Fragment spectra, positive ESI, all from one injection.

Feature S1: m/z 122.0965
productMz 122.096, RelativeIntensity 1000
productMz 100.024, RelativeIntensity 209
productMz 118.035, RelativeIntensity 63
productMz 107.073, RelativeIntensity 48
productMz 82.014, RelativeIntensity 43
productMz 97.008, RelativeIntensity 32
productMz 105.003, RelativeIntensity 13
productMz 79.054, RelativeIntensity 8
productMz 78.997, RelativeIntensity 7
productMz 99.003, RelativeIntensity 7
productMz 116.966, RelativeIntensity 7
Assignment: Ion C8H12N+, likely [M+H]+ of C8H11N; structure open. Observed at 13 s.

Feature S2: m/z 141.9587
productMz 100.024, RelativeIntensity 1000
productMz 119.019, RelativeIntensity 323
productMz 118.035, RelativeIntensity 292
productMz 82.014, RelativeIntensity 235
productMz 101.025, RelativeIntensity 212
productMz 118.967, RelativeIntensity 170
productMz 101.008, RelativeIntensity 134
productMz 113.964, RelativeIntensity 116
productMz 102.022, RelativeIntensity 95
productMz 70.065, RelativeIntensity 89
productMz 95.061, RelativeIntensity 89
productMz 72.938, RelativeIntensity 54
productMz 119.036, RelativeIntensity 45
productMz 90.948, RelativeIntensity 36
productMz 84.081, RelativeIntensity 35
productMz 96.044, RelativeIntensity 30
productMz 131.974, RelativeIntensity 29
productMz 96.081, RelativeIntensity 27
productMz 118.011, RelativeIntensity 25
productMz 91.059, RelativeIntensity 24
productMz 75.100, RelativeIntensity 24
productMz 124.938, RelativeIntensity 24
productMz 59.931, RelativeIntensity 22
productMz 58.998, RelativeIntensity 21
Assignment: Likely inorganic or metal-containing ion. A better scan would help confirm this. Observed at 14 s.

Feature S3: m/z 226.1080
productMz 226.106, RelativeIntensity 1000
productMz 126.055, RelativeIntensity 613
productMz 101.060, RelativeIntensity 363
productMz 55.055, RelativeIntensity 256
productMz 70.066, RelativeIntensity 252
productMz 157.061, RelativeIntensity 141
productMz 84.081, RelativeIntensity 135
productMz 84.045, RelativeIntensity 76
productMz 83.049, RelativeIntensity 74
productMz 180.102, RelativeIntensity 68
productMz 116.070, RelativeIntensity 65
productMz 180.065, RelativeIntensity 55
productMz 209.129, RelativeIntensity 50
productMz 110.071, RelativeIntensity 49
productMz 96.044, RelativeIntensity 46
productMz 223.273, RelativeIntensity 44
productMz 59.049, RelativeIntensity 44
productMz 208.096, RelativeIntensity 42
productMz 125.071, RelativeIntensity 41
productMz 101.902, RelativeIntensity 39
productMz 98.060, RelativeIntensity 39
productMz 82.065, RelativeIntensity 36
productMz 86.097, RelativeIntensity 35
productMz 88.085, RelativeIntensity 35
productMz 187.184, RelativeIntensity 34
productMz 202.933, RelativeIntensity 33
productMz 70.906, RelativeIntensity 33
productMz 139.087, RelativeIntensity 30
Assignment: Losses from the precursor: CH2O2 to 180.102. Candidate ion formulas, none certain: C11H16NO4+ (77% of fragment height). If right, neutral C11H15NO4, [M+H]+. Under C11H16NO4+: assigned ions: 126.055 C6H8NO2+, 101.060 C5H9O2+, 70.066 C4H8N+, 55.055 C4H7+. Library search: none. Observed at 32 s.

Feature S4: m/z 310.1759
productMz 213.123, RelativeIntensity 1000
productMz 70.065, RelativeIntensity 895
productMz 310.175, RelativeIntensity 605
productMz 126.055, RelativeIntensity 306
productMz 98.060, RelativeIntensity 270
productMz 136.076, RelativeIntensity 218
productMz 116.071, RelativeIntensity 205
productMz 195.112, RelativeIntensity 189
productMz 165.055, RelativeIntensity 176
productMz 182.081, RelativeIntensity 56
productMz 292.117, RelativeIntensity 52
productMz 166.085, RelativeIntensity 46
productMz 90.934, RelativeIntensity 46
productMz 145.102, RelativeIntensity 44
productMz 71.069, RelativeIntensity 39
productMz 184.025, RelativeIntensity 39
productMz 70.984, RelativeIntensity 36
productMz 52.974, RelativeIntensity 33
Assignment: [M+H]+ of C15H23N3O4; probably Pro-Pro-Pro, O=C(O)C1CCCN1C(=O)C1CCCN1C(=O)C1CCCN1 or a near isomer. Observed at 34 s.
Ranked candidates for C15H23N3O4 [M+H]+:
- Pro-Pro-Pro, O=C(O)C1CCCN1C(=O)C1CCCN1C(=O)C1CCCN1, p=0.77
- none of these, p=0.23

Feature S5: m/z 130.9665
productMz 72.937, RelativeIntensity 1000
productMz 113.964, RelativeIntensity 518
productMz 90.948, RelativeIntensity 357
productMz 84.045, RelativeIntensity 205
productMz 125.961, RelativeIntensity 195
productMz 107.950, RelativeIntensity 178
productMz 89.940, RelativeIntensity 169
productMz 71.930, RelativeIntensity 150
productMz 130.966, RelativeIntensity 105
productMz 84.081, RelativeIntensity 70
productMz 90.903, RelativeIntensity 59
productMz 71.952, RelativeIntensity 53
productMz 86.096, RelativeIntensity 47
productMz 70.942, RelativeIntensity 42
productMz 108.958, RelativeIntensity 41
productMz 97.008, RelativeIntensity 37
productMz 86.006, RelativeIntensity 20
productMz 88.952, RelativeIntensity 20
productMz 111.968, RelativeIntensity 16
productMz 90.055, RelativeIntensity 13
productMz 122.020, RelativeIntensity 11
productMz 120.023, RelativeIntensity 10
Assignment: Likely inorganic or metal-containing ion. Observed at 42 s.

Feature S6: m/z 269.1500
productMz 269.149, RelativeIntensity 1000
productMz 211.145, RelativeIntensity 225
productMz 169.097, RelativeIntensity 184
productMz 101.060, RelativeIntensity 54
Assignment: Tentative composition C13H21N2O4+. A better scan would help confirm this. Observed at 43 s.

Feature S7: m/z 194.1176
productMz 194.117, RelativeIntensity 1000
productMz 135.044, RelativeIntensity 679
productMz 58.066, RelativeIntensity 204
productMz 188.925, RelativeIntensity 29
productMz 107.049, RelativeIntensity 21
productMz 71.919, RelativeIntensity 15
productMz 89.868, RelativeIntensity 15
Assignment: Losses from the precursor: C3H9N to 135.044. Fragments: 135.044 C8H7O2+, 58.066 C3H8N+. [M]+ of C11H16NO2; best candidate, uncertain: (4-carboxyphenyl)methyl-trimethylazanium, C[N+](C)(C)Cc1ccc(C(=O)O)cc1. Observed at 45 s.
Ranked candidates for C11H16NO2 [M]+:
- (4-carboxyphenyl)methyl-trimethylazanium, C[N+](C)(C)Cc1ccc(C(=O)O)cc1, p=0.58
- (3-carboxyphenyl)methyl-trimethylazanium, C[N+](C)(C)Cc1cccc(C(=O)O)c1, p=0.06
- none of these, p=0.36

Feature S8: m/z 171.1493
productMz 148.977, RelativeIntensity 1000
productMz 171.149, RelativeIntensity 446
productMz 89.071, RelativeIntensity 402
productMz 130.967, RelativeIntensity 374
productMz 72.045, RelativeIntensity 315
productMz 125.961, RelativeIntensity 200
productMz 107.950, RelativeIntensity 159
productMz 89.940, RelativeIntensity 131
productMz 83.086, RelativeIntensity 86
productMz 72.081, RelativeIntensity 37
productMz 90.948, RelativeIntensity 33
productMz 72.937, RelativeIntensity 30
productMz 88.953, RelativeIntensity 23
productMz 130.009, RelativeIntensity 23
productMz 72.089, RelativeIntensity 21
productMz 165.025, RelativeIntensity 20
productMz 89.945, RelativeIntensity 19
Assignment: Assigned ions: 89.071 C3H9N2O+, 83.086 C6H11+, 72.045 C3H6NO+. Tentative composition C9H19N2O+. Much of the strong signal is not assigned to this ion. Observed at 46 s.

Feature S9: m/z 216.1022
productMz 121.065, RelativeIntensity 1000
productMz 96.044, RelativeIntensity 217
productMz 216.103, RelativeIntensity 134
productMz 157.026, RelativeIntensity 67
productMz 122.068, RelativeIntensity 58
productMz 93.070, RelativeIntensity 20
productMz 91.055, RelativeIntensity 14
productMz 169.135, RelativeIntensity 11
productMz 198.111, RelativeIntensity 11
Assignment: Ion C13H14NO2+, likely [M+H]+ of C13H13NO2; structure open. Observed at 49 s.

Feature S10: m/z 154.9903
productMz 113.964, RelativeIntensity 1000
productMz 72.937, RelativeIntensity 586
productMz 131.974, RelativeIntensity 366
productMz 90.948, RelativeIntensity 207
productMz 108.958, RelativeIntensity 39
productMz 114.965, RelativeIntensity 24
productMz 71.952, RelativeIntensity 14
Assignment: Likely inorganic or metal-containing ion. Observed at 50 s.

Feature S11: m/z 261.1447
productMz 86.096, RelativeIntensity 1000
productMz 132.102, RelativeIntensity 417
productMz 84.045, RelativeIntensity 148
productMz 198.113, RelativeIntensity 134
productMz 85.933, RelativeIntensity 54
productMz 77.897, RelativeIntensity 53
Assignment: Losses from the precursor: C5H7NO3 to 132.102. Assigned ions: 132.102 C6H14NO2+, 86.096 C5H12N+. [M+H]+ of C11H20N2O5; a weak lead is gamma-Glutamylleucine, CC(C)CC(NC(=O)CCC(N)C(=O)O)C(=O)O or something close to it. Observed at 51 s.
Ranked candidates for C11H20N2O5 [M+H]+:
- gamma-Glutamylleucine, CC(C)CC(NC(=O)CCC(N)C(=O)O)C(=O)O, p=0.56
- gamma-Glu-Ile, CCC(C)C(NC(=O)CCC(N)C(=O)O)C(=O)O, p=0.15
- 2-[[(4S)-4-amino-4-carboxybutanoyl]amino]hexanoic acid, CCCCC(NC(=O)CCC(N)C(=O)O)C(=O)O, p=0.08
- none of these, p=0.21

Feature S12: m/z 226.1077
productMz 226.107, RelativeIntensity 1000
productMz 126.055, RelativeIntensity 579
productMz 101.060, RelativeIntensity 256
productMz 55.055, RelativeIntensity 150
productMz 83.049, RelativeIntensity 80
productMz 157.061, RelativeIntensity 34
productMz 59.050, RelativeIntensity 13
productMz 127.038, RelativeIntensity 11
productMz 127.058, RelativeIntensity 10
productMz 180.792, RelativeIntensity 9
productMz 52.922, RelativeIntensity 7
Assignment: Fragment formulas: 126.055 C6H8NO2+, 101.060 C5H9O2+, 83.049 C5H7O+, 55.055 C4H7+. Tentative composition C11H16NO4+. Observed at 53 s.
Ranked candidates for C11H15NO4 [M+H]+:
- 5-(3-hydroxy-2-methyl-4-oxo-1-pyridinyl)pentanoic acid, Cc1c(O)c(=O)ccn1CCCCC(=O)O, p=0.35
- none of these, p=0.65

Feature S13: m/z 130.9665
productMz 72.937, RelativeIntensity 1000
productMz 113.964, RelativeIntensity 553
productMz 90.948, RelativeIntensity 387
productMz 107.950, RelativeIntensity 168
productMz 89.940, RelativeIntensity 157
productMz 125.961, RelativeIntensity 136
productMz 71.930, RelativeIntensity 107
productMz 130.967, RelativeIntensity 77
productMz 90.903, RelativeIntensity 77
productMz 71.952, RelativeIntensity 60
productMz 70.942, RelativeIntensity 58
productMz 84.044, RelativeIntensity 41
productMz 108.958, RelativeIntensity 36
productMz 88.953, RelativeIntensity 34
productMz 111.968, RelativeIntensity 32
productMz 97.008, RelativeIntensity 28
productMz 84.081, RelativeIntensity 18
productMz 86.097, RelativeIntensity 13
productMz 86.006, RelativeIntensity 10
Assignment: Likely inorganic or metal-containing ion. Observed at 53 s.

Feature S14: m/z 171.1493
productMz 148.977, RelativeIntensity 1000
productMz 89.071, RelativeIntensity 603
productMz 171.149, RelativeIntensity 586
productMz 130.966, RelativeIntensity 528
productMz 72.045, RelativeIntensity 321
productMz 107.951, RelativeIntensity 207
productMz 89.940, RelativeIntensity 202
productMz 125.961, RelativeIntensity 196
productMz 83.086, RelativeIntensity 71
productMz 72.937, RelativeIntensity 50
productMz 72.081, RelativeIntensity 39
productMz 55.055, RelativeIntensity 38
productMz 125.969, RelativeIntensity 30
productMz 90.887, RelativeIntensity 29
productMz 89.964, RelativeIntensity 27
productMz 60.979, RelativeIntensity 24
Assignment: Tentative composition C9H19N2O+. Much of the strong signal is not assigned to this ion. Observed at 56 s.

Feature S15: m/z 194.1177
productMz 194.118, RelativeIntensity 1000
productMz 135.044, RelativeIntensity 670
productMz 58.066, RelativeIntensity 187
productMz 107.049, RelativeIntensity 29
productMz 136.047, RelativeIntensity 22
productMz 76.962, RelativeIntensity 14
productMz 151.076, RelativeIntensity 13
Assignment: Losses from the precursor: C3H9N to 135.044. [M]+ of C11H16NO2; best candidate, uncertain: (4-carboxyphenyl)methyl-trimethylazanium, C[N+](C)(C)Cc1ccc(C(=O)O)cc1. Observed at 65 s.
Ranked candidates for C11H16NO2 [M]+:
- (4-carboxyphenyl)methyl-trimethylazanium, C[N+](C)(C)Cc1ccc(C(=O)O)cc1, p=0.58
- (3-carboxyphenyl)methyl-trimethylazanium, C[N+](C)(C)Cc1cccc(C(=O)O)c1, p=0.06
- none of these, p=0.36

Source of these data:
Species: Rattus
MS platform: Q Exactive
Preparation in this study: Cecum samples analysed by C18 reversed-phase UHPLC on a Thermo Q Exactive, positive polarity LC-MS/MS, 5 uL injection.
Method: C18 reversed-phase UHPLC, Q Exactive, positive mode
Material: cecum
Data set: SEED - Rat Cecum
Keywords: SEED, CMI, rat, cecum
Repository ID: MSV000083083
